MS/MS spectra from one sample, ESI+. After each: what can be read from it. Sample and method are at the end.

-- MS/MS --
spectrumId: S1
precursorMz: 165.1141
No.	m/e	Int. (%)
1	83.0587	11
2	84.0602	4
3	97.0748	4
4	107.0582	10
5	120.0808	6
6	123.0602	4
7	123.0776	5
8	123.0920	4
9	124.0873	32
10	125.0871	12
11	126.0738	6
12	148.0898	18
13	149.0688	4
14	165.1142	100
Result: Ion formula probably C8H13N4+. A better scan would help confirm this. Retention time: 10.0 min.

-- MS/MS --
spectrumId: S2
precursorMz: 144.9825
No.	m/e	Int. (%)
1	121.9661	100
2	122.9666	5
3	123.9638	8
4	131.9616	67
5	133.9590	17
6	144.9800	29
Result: Reads as inorganic or metal-containing ion. (p = 0.80). Retention time: 9.9 min.

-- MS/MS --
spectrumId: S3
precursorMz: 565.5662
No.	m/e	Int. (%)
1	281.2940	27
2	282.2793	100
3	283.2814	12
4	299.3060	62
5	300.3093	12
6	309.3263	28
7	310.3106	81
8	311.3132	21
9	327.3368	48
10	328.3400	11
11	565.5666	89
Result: [M+H]+ of C36H72N2O2; probably N-[2-(hexadecanoylamino)ethyl]octadecanamide, CCCCCCCCCCCCCCCCCC(=O)NCCNC(=O)CCCCCCCCCCCCCCC or a near isomer. Class: Fatty Acyls. (p = 0.73). Retention time: 9.5 min.
Fragment ions: 565.5666 C36H73N2O2+ precursor | 327.3368 C20H43N2O+ | 310.3106 C20H40NO+ | 309.3263 C20H41N2+ | 299.3060 C18H39N2O+ | 282.2793 C18H36NO+ | 281.2940 C18H37N2+
Candidates for C36H72N2O2 [M+H]+, with the chance of each: N-[2-(hexadecanoylamino)ethyl]octadecanamide, CCCCCCCCCCCCCCCCCC(=O)NCCNC(=O)CCCCCCCCCCCCCCC, p=73% | none of these, p=27%

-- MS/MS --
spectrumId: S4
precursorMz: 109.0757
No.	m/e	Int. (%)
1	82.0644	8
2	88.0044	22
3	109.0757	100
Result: The ion is C6H9N2+. A better scan would help confirm this. Retention time: 9.8 min.

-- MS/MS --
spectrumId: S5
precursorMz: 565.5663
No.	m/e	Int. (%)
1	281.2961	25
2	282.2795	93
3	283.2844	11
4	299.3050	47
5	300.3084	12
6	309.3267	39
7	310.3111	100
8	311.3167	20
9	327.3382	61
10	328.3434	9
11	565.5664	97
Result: [M+H]+ of C36H72N2O2; probably N-[2-(hexadecanoylamino)ethyl]octadecanamide, CCCCCCCCCCCCCCCCCC(=O)NCCNC(=O)CCCCCCCCCCCCCCC or a near isomer. (p = 0.72). Retention time: 9.5 min.
Fragment ions: 565.5664 C36H73N2O2+ precursor | 327.3382 C20H43N2O+ | 310.3111 C20H40NO+ | 309.3267 C20H41N2+ | 299.3050 C18H39N2O+ | 282.2795 C18H36NO+ | 281.2961 C18H37N2+
Candidates for C36H72N2O2 [M+H]+, with the chance of each: N-[2-(hexadecanoylamino)ethyl]octadecanamide, CCCCCCCCCCCCCCCCCC(=O)NCCNC(=O)CCCCCCCCCCCCCCC, p=72% | none of these, p=28%

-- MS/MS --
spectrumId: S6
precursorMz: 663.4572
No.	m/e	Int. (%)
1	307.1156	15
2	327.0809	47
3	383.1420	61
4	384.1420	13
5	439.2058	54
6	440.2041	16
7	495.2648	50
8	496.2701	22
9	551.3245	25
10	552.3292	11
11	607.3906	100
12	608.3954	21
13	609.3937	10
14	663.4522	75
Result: Likely Tris(2,4-di-tert-butylphenyl)phosphate, CC(C)(C)c1ccc(OP(=O)(Oc2ccc(C(C)(C)C)cc2C(C)(C)C)Oc2ccc(C(C)(C)C)cc2C(C)(C)C)c(C(C)(C)C)c1 (C42H63O4P, [M+H]+). (p = 0.72). Retention time: 9.6 min.
Fragment ions: 663.4522 C42H64O4P+ precursor | 607.3906 C38H56O4P+ loss of C4H8 | 551.3245 C34H48O4P+ | 495.2648 C30H40O4P+ | 383.1420 C22H24O4P+
Candidates for C42H63O4P [M+H]+, with the chance of each: Tris(2,4-di-tert-butylphenyl)phosphate, CC(C)(C)c1ccc(OP(=O)(Oc2ccc(C(C)(C)C)cc2C(C)(C)C)Oc2ccc(C(C)(C)C)cc2C(C)(C)C)c(C(C)(C)C)c1, p=72% | none of these, p=28%

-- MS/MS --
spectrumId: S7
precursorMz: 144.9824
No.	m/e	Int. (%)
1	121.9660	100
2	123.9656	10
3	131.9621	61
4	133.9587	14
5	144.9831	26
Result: Reads as inorganic or metal-containing ion. (p = 0.80). Retention time: 9.9 min.

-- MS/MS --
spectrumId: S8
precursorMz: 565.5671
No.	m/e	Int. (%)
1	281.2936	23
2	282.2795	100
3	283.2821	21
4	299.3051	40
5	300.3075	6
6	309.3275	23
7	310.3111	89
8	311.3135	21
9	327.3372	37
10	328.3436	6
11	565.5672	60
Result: [M+H]+ of C36H72N2O2; probably N-[2-(hexadecanoylamino)ethyl]octadecanamide, CCCCCCCCCCCCCCCCCC(=O)NCCNC(=O)CCCCCCCCCCCCCCC or a near isomer. Class: Fatty Acyls. (p = 0.73). Retention time: 9.6 min.
Fragment ions: 565.5672 C36H73N2O2+ precursor | 327.3372 C20H43N2O+ | 310.3111 C20H40NO+ | 309.3275 C20H41N2+ | 299.3051 C18H39N2O+ | 282.2795 C18H36NO+ | 281.2936 C18H37N2+
Candidates for C36H72N2O2 [M+H]+, with the chance of each: N-[2-(hexadecanoylamino)ethyl]octadecanamide, CCCCCCCCCCCCCCCCCC(=O)NCCNC(=O)CCCCCCCCCCCCCCC, p=73% | none of these, p=27%

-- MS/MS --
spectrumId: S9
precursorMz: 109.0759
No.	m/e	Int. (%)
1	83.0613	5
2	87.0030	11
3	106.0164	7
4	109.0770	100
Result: Ion formula probably C6H9N2+. Retention time: 9.9 min.

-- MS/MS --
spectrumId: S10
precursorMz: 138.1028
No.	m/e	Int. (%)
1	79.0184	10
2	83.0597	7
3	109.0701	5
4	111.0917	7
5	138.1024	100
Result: Ion C7H12N3+, likely [M+H]+ of C7H11N3; structure open. Retention time: 9.8 min.

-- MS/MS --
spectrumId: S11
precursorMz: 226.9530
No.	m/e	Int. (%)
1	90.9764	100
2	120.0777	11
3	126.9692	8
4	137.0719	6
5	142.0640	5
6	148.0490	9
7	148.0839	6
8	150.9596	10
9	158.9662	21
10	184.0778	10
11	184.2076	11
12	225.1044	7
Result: Probably not a sample metabolite as such: salt cluster ion, C3H3O6Na4+. (p = 0.97). Retention time: 9.9 min.

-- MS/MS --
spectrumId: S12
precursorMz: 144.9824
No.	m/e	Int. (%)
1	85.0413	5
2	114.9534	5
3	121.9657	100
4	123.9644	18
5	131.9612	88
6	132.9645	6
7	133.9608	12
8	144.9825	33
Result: Reads as inorganic or metal-containing ion. (p = 0.80). Retention time: 9.9 min.

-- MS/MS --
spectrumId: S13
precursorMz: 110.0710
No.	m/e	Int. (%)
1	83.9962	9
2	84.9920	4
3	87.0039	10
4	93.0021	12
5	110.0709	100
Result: Ion formula probably C5H8N3+. Retention time: 9.9 min.

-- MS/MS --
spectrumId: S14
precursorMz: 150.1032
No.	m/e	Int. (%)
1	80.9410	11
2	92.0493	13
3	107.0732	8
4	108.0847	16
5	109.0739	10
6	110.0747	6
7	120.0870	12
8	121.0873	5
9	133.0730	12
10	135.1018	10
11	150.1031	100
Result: Ion formula probably C8H12N3+. Retention time: 10.0 min.

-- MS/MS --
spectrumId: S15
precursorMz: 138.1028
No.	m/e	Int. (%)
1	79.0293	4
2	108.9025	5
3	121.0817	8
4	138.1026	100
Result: The ion is C7H12N3+. A better scan would help confirm this. Retention time: 10.0 min.

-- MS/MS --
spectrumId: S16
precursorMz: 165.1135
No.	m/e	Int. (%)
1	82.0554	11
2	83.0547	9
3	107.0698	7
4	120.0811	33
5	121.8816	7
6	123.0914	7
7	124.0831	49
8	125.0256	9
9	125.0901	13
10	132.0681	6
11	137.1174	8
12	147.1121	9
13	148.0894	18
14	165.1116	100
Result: Ion formula probably C8H13N4+. A better scan would help confirm this. Retention time: 9.9 min.

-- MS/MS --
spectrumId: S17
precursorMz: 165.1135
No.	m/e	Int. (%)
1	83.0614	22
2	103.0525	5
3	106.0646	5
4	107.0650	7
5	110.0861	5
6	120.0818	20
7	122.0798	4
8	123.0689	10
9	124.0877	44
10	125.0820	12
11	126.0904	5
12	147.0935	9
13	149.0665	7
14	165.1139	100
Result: The ion is C8H13N4+. A better scan would help confirm this. Retention time: 9.9 min.

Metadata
Mass spectrometer: maXis
Run type: blank
Method: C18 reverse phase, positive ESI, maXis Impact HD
Study: HMP cultures full set
Repository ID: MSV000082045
